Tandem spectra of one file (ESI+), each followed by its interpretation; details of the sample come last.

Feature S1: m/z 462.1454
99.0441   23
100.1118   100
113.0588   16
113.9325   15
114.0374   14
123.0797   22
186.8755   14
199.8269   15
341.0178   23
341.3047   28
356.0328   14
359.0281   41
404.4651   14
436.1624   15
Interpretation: Low-mass fragments fit 100.1118 C6H14N+, 99.0441 C5H7O2+. Formula: undetermined. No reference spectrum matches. Eluted at 36.0 min.

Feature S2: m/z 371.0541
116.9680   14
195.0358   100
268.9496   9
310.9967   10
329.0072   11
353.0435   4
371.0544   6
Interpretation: Likely metal adduct ion. Eluted at 36.7 min.

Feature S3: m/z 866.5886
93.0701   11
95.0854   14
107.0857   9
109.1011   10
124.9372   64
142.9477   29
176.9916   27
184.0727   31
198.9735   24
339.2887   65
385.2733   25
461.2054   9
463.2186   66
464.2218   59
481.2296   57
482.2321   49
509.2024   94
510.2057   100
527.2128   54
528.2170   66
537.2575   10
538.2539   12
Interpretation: Tentative composition C48H85NO10P+. Eluted at 36.8 min.

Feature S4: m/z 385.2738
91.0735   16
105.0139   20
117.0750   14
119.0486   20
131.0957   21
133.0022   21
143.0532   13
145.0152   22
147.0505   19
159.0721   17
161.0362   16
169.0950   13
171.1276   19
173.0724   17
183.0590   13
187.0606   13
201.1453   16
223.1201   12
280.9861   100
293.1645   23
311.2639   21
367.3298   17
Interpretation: Ion formula C25H37O3+; adduct and structure open. This scan alone may not settle the call. Some main peaks are unassigned, so the spectrum may be mixed. Eluted at 36.9 min.

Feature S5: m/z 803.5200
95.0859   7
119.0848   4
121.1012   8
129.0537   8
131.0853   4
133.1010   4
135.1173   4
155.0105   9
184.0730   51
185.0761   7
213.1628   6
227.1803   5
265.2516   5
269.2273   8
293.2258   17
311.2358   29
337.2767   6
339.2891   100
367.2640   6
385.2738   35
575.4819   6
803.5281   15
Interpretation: Low-mass fragments fit 121.1012 C9H13+, 95.0859 C7H11+. Formula: undetermined. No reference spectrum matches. Eluted at 37.0 min.

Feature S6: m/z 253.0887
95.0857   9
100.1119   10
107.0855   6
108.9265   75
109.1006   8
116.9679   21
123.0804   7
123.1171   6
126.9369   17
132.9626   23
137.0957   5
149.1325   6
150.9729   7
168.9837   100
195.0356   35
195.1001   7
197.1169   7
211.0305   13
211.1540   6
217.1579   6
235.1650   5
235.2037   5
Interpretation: Low-mass fragments fit 149.1325 C11H17+, 123.1171 C9H15+, 123.0804 C8H11O+, 109.1006 C8H13+, 107.0855 C8H11+, 95.0857 C7H11+. Formula: undetermined. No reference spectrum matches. Eluted at 37.1 min.

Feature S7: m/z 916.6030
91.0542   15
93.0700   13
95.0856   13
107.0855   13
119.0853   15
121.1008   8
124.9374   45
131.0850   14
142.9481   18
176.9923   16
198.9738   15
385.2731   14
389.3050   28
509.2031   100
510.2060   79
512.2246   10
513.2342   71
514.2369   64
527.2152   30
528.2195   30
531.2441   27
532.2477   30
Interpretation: Low-mass fragments fit 131.0850 C10H11+, 121.1008 C9H13+, 119.0853 C9H11+, 107.0855 C8H11+, 95.0856 C7H11+, 93.0700 C7H9+, 91.0542 C7H7+. Formula: undetermined. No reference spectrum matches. Eluted at 37.4 min.

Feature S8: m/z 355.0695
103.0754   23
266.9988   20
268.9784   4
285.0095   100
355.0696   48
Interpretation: Likely siloxane background ion. Eluted at 37.4 min.

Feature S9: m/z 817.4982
120.9661   6
176.9920   5 [C3H7NaO5P+]
184.0730   22 [C9H12O4+•]
195.0025   25 [C3H9NaO6P+]
313.2735   28 [C19H37O3+]
385.2729   12
407.2549   5
415.2215   12 [C19H37NaO6P+]
433.2322   100 [C19H39NaO7P+]
487.2213   8 [C25H37NaO6P+]
505.2313   20 [C25H39NaO7P+]
817.4916   7 [C44H75NaO10P+ precursor]
Interpretation: Tentative composition C44H75NaO10P+. Eluted at 37.7 min.

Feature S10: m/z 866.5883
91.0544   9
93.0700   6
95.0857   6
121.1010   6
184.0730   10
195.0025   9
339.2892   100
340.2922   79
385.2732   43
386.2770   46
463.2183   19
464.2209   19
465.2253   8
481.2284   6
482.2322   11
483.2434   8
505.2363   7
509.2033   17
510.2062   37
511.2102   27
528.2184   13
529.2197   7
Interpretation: Ion formula C48H85NO10P+; adduct and structure open. Eluted at 37.8 min.

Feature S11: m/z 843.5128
339.2583   9
340.2684   4
361.2325   5
407.3311   7 [C29H43O+]
459.2422   70
505.2523   100 [C22H43NaO9P+]
825.5483   23
Interpretation: Tentative composition C46H77NaO10P+. Eluted at 38.1 min.

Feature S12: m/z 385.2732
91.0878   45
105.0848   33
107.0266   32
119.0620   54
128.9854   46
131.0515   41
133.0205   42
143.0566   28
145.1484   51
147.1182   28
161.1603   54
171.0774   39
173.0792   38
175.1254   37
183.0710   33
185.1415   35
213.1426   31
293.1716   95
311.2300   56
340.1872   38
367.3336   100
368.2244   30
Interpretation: Ion formula C25H37O3+; adduct and structure open. This scan alone may not settle the call. Some main peaks are unassigned, so the spectrum may be mixed. Eluted at 38.1 min.

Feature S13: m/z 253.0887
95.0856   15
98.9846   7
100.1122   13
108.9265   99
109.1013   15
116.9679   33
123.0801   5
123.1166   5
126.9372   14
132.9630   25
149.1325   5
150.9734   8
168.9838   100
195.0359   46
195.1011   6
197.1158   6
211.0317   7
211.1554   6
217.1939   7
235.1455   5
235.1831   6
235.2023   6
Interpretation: Low-mass fragments fit 149.1325 C11H17+, 123.1166 C9H15+, 109.1013 C8H13+, 95.0856 C7H11+. Formula: undetermined. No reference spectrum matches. Eluted at 38.1 min.

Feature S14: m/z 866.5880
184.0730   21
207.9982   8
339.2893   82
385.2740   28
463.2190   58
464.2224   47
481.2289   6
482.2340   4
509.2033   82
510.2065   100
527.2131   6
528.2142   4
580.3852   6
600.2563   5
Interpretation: Tentative composition C48H85NO10P+. Eluted at 38.3 min.

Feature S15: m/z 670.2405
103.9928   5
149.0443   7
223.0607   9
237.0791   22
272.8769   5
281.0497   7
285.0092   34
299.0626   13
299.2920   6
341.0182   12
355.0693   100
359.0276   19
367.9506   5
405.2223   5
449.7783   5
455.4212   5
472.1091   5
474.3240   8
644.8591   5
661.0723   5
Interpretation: Likely siloxane background ion. Eluted at 38.7 min.

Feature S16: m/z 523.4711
95.0855   100 [C7H11+]
97.1012   23 [C7H13+]
109.1011   62 [C8H13+]
111.1168   11 [C8H15+]
123.1166   31 [C9H15+]
137.1323   13 [C10H17+]
151.1478   5 [C11H19+]
211.2052   12 [C14H27O+]
239.2365   7 [C16H31O+]
523.4709   21 [C33H63O4+ precursor]
Interpretation: Tentative composition C33H63O4+. Eluted at 38.7 min.

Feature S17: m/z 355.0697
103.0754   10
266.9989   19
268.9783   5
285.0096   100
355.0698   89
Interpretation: Likely siloxane background ion. Eluted at 38.8 min.

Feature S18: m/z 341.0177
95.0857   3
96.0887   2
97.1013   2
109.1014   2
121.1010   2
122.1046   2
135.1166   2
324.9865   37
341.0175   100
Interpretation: Low-mass fragments fit 109.1014 C8H13+, 97.1013 C7H13+, 95.0857 C7H11+. Ranked ion formulas (unconfirmed): C10H15O9P2+ (score 0.36, explains 59%). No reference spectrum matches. Eluted at 39.0 min.

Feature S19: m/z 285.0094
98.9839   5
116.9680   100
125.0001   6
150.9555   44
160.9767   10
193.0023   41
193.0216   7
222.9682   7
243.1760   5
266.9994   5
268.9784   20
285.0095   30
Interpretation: Likely inorganic or metal-containing ion. Eluted at 39.0 min.

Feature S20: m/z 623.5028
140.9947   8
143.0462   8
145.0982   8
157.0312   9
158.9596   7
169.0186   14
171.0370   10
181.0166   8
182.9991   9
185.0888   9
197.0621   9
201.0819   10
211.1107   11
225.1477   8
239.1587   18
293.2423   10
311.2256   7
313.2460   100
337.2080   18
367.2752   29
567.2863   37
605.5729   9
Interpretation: Ion formula C41H67O4+; adduct and structure open. This scan alone may not settle the call. Some main peaks are unassigned, so the spectrum may be mixed. Eluted at 39.3 min.

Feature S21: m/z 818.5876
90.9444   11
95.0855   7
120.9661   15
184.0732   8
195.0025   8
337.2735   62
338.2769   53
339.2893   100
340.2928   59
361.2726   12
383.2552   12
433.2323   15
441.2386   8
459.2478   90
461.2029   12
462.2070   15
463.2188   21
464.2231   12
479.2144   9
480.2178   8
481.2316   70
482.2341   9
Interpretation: Ion C44H85NO10P+, likely [M+NH4]+ of C44H81O10P; structure open. Eluted at 39.4 min.

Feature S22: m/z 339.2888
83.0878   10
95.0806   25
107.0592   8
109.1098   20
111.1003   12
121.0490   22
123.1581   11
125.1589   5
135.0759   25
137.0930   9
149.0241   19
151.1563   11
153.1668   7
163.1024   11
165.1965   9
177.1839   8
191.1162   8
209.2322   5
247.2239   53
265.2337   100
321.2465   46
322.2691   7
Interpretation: Ion formula C21H39O3+; adduct and structure open. This scan alone may not settle the call. Some main peaks are unassigned, so the spectrum may be mixed. Eluted at 39.4 min.

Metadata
Source: Mus musculus
Instrument: LTQ Orbitrap Velos Pro
Method: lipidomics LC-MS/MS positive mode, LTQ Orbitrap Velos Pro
Time: 7 days
Material: lung
Study: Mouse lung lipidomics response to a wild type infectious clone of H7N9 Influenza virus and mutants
